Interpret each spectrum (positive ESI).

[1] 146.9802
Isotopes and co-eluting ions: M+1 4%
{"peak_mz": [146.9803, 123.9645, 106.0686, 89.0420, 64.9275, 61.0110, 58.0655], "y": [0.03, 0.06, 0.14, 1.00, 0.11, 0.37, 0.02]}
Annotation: Reads as inorganic or metal-containing ion. This scan alone may not settle the call. Estimated probability 0.78. RT = 7.5 min CE 53.

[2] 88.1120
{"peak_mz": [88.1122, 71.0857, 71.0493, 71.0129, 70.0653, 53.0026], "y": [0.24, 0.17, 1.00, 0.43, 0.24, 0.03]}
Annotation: The ion is C5H14N+. This scan alone may not settle the call. Much of the strong signal is not assigned to this ion. The spectrum may be mixed. RT = 7.5 min CE 53.

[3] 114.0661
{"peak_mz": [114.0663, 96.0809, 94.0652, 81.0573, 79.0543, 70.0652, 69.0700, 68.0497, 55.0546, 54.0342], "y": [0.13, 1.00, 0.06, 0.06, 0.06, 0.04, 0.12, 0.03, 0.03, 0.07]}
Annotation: The ion is C4H8N3O+. This scan alone may not settle the call. The spectrum may be mixed. RT = 7.5 min CE 53.

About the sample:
Organism: Mus musculus
Mass spectrometer: Thermo Q Exactive Orbitrap
Time: 4 h after injection
Treatment: intracerebroventricular leptin
Dose: 3 µg per mouse
Material: duodenum intestinal content
Sample: chromatography: HILIC; Merck SeQuant ZIC-HILIC (150 x 2.1 mm, 5 µm); treatment group: Leptin
Data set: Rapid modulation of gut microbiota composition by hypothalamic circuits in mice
